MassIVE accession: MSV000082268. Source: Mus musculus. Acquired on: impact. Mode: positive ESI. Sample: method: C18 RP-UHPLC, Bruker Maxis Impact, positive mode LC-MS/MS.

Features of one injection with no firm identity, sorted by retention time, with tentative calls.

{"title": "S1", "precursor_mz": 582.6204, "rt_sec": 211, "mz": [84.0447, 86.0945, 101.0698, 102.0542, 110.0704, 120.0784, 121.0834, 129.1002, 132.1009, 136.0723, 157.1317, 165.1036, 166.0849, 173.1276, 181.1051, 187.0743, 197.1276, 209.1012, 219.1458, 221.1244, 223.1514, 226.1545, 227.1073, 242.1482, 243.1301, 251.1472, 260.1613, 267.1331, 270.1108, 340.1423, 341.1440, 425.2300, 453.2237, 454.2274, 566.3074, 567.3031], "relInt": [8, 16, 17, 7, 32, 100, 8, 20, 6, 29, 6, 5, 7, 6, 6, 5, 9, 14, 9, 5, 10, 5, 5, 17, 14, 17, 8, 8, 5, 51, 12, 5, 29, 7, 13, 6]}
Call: Small ions: 132.1009 C6H14NO2+, 102.0542 C4H8NO2+, 101.0698 C4H9N2O+, 86.0945 C5H12N+. Commonly read as 86.0945 (leucine or isoleucine immonium), though other structures fit.

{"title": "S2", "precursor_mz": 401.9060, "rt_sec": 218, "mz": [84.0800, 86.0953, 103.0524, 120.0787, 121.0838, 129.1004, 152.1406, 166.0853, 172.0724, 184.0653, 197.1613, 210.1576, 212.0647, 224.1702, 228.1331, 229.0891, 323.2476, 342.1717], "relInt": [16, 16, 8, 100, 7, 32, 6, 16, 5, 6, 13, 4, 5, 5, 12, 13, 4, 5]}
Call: Small ions: 166.0853 C9H12NO2+, 120.0787 C8H10N+, 103.0524 C8H7+, 86.0953 C5H12N+, 84.0800 C5H10N+. Commonly read as 120.0787 (phenylalanine immonium), 86.0953 (leucine or isoleucine immonium), 84.0800 (lysine or pipecolate immonium), though other structures fit.

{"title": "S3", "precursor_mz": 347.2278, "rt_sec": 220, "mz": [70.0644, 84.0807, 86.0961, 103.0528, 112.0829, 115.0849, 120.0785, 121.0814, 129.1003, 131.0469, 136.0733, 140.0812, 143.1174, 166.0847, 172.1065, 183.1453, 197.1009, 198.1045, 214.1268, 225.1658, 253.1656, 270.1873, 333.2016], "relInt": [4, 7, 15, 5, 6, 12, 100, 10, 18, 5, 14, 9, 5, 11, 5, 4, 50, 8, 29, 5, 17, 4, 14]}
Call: Small ions: 115.0849 C5H11N2O+, 103.0528 C8H7+, 86.0961 C5H12N+, 84.0807 C5H10N+. Commonly read as 86.0961 (leucine or isoleucine immonium), though other structures fit.

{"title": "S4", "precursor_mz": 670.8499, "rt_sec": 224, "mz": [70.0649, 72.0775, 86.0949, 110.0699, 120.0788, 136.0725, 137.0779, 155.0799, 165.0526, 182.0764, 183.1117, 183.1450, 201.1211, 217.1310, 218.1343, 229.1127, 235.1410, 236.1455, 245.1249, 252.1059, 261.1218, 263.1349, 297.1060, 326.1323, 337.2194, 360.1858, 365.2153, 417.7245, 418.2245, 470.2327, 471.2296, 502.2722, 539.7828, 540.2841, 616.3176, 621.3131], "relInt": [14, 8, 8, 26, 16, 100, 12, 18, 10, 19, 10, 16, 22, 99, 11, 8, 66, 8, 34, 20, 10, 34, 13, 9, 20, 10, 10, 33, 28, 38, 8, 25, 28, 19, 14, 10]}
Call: Small ions: 120.0788 C8H10N+, 86.0949 C5H12N+, 70.0649 C4H8N+. Commonly read as 120.0788 (phenylalanine immonium), though other structures fit.

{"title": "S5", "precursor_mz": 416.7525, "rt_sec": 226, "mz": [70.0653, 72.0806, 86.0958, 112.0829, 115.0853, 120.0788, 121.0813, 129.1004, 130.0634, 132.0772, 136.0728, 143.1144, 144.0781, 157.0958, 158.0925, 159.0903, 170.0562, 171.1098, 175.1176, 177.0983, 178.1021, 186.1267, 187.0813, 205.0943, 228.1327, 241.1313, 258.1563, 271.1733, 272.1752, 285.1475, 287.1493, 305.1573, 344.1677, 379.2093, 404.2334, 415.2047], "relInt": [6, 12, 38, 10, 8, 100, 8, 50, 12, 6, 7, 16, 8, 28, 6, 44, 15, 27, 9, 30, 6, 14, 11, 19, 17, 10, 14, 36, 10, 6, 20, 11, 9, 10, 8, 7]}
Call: Small ions: 130.0634 C9H8N+, 120.0788 C8H10N+, 115.0853 C5H11N2O+, 86.0958 C5H12N+, 72.0806 C4H10N+, 70.0653 C4H8N+. Commonly read as 120.0788 (phenylalanine immonium), 86.0958 (leucine or isoleucine immonium), though other structures fit.

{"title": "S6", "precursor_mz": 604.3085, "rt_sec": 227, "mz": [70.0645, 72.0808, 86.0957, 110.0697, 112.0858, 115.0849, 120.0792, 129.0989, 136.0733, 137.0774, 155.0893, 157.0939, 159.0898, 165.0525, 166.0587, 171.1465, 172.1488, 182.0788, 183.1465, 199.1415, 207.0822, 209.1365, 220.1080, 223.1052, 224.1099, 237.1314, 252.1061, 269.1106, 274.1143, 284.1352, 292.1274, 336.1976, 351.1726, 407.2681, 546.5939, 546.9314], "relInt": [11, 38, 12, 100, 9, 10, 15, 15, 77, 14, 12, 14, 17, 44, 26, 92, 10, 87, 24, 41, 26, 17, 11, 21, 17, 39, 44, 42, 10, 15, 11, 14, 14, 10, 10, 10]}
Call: Small ions: 159.0898 C10H11N2+, 120.0792 C8H10N+, 115.0849 C5H11N2O+, 110.0697 C5H8N3+, 86.0957 C5H12N+, 72.0808 C4H10N+, 70.0645 C4H8N+. Commonly read as 159.0898 (tryptophan immonium), 120.0792 (phenylalanine immonium), 110.0697 (histidine immonium), though other structures fit.

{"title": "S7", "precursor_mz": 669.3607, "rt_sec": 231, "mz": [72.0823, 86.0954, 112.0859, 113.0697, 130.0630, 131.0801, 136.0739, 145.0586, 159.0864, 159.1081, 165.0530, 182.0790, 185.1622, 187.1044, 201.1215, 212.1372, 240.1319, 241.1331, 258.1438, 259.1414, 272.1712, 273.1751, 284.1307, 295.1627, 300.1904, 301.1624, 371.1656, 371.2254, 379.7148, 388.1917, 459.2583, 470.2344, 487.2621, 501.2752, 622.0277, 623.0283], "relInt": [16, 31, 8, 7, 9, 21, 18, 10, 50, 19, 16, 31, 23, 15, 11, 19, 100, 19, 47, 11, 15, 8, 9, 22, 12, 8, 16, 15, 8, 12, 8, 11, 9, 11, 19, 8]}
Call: Small ions: 145.0586 C5H9N2O3+, 131.0801 C5H11N2O2+, 130.0630 C9H8N+, 113.0697 C5H9N2O+, 86.0954 C5H12N+. Commonly read as 86.0954 (leucine or isoleucine immonium), though other structures fit.

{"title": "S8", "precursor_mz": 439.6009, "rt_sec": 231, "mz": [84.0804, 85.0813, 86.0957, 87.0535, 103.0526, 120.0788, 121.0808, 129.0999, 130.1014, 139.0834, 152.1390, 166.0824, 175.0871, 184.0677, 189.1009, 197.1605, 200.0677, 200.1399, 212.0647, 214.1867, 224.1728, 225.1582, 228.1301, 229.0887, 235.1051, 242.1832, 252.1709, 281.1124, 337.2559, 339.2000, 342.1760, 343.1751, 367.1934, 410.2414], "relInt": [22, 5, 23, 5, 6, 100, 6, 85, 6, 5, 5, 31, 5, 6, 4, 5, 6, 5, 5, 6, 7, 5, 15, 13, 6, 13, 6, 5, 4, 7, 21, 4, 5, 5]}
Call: Small ions: 120.0788 C8H10N+, 103.0526 C8H7+, 86.0957 C5H12N+, 84.0804 C5H10N+. Commonly read as 120.0788 (phenylalanine immonium), 86.0957 (leucine or isoleucine immonium), 84.0804 (lysine or pipecolate immonium), though other structures fit.

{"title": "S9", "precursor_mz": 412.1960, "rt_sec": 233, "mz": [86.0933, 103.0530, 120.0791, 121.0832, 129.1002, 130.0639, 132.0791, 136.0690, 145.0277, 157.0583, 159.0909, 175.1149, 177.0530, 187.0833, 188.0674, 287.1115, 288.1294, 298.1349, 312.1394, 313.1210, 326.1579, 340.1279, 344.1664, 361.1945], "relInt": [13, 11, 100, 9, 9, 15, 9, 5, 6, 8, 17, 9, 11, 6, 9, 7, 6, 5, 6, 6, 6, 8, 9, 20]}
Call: Small ions: 157.0583 C6H9N2O3+, 132.0791 C9H10N+, 130.0639 C9H8N+, 120.0791 C8H10N+, 103.0530 C8H7+. Commonly read as 120.0791 (phenylalanine immonium), though other structures fit.

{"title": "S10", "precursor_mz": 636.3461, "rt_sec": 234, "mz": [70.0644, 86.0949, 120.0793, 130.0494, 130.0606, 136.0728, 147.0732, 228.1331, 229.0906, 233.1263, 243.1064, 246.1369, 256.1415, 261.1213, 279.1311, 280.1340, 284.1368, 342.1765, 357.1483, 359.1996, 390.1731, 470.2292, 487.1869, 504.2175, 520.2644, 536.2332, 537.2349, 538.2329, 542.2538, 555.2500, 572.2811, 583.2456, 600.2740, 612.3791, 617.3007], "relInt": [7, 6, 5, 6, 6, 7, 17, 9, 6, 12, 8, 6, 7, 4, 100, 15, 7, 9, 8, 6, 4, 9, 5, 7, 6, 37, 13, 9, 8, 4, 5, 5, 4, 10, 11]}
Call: Small ions: 130.0494 C5H8NO3+, 86.0949 C5H12N+, 70.0644 C4H8N+.

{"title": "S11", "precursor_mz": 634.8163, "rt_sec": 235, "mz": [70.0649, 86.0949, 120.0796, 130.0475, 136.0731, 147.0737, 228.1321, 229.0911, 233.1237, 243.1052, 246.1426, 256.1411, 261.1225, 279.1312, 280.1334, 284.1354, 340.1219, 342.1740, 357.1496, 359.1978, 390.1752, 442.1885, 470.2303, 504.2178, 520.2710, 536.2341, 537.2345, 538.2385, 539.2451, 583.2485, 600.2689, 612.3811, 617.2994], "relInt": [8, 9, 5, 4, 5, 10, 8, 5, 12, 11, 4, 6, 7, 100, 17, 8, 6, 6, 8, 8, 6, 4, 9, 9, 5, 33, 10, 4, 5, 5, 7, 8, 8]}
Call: Small ions: 120.0796 C8H10N+, 86.0949 C5H12N+, 70.0649 C4H8N+.

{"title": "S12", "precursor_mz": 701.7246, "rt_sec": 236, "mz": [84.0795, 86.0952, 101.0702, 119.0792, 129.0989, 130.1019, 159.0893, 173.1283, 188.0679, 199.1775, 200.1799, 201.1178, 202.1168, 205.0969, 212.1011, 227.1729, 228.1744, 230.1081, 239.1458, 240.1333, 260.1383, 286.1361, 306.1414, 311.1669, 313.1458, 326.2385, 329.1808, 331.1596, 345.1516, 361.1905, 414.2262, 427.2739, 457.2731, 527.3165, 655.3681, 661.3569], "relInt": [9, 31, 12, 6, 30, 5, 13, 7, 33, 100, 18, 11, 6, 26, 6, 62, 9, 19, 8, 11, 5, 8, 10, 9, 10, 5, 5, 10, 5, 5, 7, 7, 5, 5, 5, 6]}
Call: Small ions: 159.0893 C10H11N2+, 119.0792 C4H11N2O2+, 101.0702 C4H9N2O+, 86.0952 C5H12N+, 84.0795 C5H10N+. Commonly read as 86.0952 (leucine or isoleucine immonium), though other structures fit.

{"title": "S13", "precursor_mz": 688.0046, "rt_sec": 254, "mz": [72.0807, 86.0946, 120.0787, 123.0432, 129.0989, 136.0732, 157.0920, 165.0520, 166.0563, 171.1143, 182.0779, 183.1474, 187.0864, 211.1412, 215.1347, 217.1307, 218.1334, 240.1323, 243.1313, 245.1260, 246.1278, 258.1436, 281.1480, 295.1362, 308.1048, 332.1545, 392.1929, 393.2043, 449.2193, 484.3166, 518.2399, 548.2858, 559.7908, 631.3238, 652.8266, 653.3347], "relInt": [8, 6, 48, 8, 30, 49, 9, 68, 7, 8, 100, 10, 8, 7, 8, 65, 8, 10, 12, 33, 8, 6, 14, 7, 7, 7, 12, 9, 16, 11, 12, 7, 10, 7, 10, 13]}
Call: Small ions: 171.1143 C13H15+, 123.0432 C7H7O2+, 120.0787 C8H10N+, 86.0946 C5H12N+, 72.0807 C4H10N+. Commonly read as 120.0787 (phenylalanine immonium), though other structures fit.

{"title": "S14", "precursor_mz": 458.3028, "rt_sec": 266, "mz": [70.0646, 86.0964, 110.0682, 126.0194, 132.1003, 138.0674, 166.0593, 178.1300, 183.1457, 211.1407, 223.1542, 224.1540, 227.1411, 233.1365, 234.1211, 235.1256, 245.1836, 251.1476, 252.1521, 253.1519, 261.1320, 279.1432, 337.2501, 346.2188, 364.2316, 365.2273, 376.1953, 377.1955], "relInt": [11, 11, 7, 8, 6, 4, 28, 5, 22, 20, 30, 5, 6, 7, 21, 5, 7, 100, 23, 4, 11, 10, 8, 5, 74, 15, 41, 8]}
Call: Small ions: 86.0964 C5H12N+, 70.0646 C4H8N+.
